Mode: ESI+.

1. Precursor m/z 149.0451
75.025   0.237
90.045   0.090
91.012   0.104
91.053   0.088
115.003   0.284
123.079   0.086
124.014   0.096
133.014   1.000 "C5H9S2+ loss of CH4"
135.008   0.088
149.046   0.127 "precursor"
Assignment: Ion C6H13S2+, likely [M+H]+ of C6H12S2; structure open. A better scan would help confirm this. Confidence 0.79. tR 2.9 min.
Ranked candidates for C6H12S2 [M+H]+: 23% Allyl propyl disulfide, C=CCSSCCC; 3% 1-Propenyl propyl disulfide, CC=CSSCCC; 74% not listed

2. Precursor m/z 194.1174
77.040   0.114
105.049   0.080
105.071   0.070 "C8H9+ loss of C3H7NO2"
107.050   0.757 "C7H7O+ loss of C4H9NO"
133.036   0.065
135.044   1.000 "C8H7O2+ loss of C3H9N"
136.048   0.102
145.974   0.070
162.021   0.063
163.116   0.085
Assignment: Ion formula C11H16NO2+; adduct and structure open. A better scan would help confirm this. Confidence 0.98. tR 3.0 min.

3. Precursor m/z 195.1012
94.030   0.076
107.049   0.380 "C7H7O+ loss of C4H8O2"
108.051   0.087
108.961   0.072
109.958   0.069
119.961   0.067
135.044   1.000 "C8H7O2+ loss of C3H8O"
136.043   0.111
147.083   0.070
161.032   0.082
Assignment: Ion C11H15O3+, likely [M+H]+ of C11H14O3; structure open. A better scan would help confirm this. Confidence 0.86. tR 3.0 min.

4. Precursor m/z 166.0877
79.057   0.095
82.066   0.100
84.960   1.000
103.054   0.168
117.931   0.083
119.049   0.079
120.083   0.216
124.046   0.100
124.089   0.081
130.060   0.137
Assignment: Losses from the precursor: CH2O2 to 120.083. Small ions: 82.066 C5H8N+. tR 3.4 min.

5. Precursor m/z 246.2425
84.961   0.037
88.077   0.265
102.091   0.057
106.085   0.142
147.990   0.037
172.946   0.035
226.219   0.034
228.232   0.345 "C14H30NO+ loss of H2O"
244.205   0.045
246.243   1.000 "precursor"
Assignment: Ion formula C14H32NO2+; adduct and structure open. A better scan would help confirm this. Confidence 0.97. tR 3.6 min.

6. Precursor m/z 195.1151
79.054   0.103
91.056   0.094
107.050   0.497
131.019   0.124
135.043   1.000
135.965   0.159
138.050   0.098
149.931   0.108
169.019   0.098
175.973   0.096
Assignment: Small ions: 107.050 C7H7O+, 79.054 C6H7+. tR 3.7 min.

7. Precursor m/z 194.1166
81.069   0.097 "C6H9+ loss of C5H7NO2"
84.082   0.084 "C5H10N+ loss of C6H6O2"
95.049   0.087 "C6H7O+ loss of C5H9NO"
107.049   0.664 "C7H7O+ loss of C4H9NO"
135.044   1.000 "C8H7O2+ loss of C3H9N"
136.047   0.167
137.032   0.103
158.025   0.090
179.967   0.100
194.117   0.128 "precursor"
Assignment: Tentative composition C11H16NO2+. Confidence 0.84. tR 3.7 min.

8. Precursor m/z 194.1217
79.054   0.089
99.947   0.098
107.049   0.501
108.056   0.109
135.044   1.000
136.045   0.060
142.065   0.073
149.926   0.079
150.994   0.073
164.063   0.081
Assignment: No confident match or formula. tR 4.3 min.

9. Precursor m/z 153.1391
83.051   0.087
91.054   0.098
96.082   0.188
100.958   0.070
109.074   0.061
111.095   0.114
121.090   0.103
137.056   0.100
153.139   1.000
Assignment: Ion formula C9H17N2+; adduct and structure open. tR 4.4 min.

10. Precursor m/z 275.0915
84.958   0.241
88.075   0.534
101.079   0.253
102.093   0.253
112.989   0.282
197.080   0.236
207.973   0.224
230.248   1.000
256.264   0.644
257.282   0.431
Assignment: Tentative composition C15H15O5+. The call may need more than this one scan. tR 4.5 min.

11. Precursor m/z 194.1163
100.072   0.082
102.947   0.095
107.049   0.749 "C7H7O+ loss of C4H9NO"
108.962   0.103
124.091   0.089
135.045   1.000 "C8H7O2+ loss of C3H9N"
135.099   0.115
136.048   0.284
165.981   0.089
169.946   0.123
Assignment: Tentative composition C11H16NO2+. A better scan would help confirm this. Confidence 0.90. tR 4.5 min.

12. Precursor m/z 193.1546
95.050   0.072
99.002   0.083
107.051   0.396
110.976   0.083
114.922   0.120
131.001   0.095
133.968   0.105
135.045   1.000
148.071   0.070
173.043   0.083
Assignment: Unassigned. tR 4.6 min.

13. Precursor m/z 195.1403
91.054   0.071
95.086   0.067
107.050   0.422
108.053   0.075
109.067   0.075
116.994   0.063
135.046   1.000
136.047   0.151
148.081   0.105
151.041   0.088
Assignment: Small ions: 107.050 C7H7O+. tR 4.7 min.

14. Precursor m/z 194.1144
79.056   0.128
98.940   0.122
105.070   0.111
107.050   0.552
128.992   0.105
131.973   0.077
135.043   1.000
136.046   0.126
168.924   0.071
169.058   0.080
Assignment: Not annotated. tR 4.8 min.

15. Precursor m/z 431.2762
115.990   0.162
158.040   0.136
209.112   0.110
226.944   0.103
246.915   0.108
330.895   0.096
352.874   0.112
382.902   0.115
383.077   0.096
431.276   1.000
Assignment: Ion formula C24H40NaO5+; adduct and structure open. A better scan would help confirm this. tR 4.9 min.

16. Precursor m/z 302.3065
88.076   0.093 "C4H10NO+"
89.084   0.044
102.089   0.041
106.086   0.220 "C4H12NO2+ loss of C14H28"
131.001   0.041
189.013   0.037
205.033   0.032
264.105   0.033
284.294   0.106 "C18H38NO+ loss of H2O"
302.305   1.000 "precursor"
Assignment: Ion formula C18H40NO2+; adduct and structure open. Confidence 0.98. tR 5.1 min.
Ranked candidates for C18H36O2 [M+NH4]+: 30% stearic acid, CCCCCCCCCCCCCCCCCC(=O)O; 70% not listed

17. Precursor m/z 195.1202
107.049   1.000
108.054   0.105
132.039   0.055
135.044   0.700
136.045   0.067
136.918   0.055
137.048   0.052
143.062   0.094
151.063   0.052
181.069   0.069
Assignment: Ion formula C11H16NO2+; adduct and structure open. The selected precursor is its M+1 isotope peak. Confidence 0.97. tR 5.4 min.

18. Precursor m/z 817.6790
80.951   0.104
181.015   0.086
184.073   1.000 "C5H15NO4P+"
194.120   0.106
301.918   0.091
310.854   0.104
372.967   0.084
551.010   0.082
622.810   0.093
645.337   0.089
Assignment: Ion C46H94N2O7P+, likely [M+NH4]+ of C46H90NO7P; structure open. Class: Glycerophospholipids. Confidence 0.75. tR 5.4 min.

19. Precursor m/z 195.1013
77.039   0.133 "C6H5+ loss of C5H10O3"
95.050   1.000 "C6H7O+ loss of C5H8O2"
96.055   0.163
107.049   0.800 "C7H7O+ loss of C4H8O2"
121.030   0.887
135.045   0.794 "C8H7O2+ loss of C3H8O"
136.046   0.223
149.060   0.292 "C9H9O2+ loss of C2H6O"
167.078   0.146
174.974   0.106
Assignment: Ion C11H15O3+, likely [M+H]+ of C11H14O3; structure open. A better scan would help confirm this. Confidence 0.79. tR 5.5 min.
Ranked candidates for C11H14O3 [M+H]+: 15% Butyl paraben, CCCCOC(=O)c1ccc(O)cc1; 5% Isobutyl 4-hydroxybenzoate, CC(C)COC(=O)c1ccc(O)cc1; 80% not listed

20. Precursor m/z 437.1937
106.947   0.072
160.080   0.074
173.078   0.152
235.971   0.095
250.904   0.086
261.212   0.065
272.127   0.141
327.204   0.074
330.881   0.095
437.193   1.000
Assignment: Tentative composition C24H30NaO6+. A better scan would help confirm this. tR 5.5 min.

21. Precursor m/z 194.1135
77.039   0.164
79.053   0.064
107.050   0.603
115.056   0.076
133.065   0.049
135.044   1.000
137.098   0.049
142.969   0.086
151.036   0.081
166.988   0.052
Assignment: No confident match or formula. tR 5.7 min.

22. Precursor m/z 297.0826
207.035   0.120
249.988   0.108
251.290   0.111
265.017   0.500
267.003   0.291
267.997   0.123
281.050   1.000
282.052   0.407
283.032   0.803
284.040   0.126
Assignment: Reads as siloxane background ion. Confidence 0.95. tR 6.0 min.

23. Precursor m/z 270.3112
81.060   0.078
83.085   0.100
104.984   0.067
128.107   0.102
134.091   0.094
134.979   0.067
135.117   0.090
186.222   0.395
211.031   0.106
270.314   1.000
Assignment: No confident match or formula. tR 6.1 min.

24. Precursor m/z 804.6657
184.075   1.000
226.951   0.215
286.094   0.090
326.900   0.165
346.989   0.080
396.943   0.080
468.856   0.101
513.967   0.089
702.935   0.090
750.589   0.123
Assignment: Tentative composition C45H92N2O7P+. tR 6.1 min.

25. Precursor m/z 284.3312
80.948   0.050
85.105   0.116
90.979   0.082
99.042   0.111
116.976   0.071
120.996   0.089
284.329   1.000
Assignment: Tentative composition C19H42N+. A better scan would help confirm this. tR 6.2 min.

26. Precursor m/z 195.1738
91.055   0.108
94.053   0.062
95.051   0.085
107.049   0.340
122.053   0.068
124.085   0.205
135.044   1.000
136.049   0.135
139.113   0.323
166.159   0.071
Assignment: Ion formula C13H23O+; adduct and structure open. A better scan would help confirm this. Much of the strong signal is not assigned to this ion. tR 6.2 min.

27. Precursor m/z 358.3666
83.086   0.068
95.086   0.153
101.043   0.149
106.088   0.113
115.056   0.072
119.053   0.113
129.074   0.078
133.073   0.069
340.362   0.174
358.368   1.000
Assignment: Tentative composition C22H48NO2+. A better scan would help confirm this. tR 6.3 min.

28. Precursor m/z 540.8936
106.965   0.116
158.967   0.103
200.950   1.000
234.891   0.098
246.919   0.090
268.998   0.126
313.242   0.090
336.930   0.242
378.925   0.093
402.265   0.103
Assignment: Reads as inorganic or metal-containing ion. Confidence 0.65. tR 6.3 min.

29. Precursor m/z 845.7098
86.098   0.107
126.055   0.107 "C6H8NO2+"
184.073   1.000 "C5H15NO4P+"
185.075   0.180
204.070   0.077
253.289   0.088 "C18H37+"
354.886   0.088
406.236   0.077
542.852   0.096
793.026   0.085
Assignment: Likely the lipid PC O-40:2 (C48H94NO7P, [M+NH4]+). Confidence 0.75. tR 6.3 min.

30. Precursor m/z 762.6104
158.965   0.087
184.072   1.000 "C7H10N3O3+"
185.076   0.175
216.929   0.113
226.955   0.252
229.979   0.050
352.900   0.059
368.903   0.057
377.896   0.063
674.516   0.085 "C37H73NO7P+ loss of C4H12N2"
Assignment: Tentatively the lipid SM 36:2;O3 (C41H81N2O7P, [M+NH4]+). Confidence 0.58. tR 6.4 min.

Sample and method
MS platform: maXis
Run type: blank
Method: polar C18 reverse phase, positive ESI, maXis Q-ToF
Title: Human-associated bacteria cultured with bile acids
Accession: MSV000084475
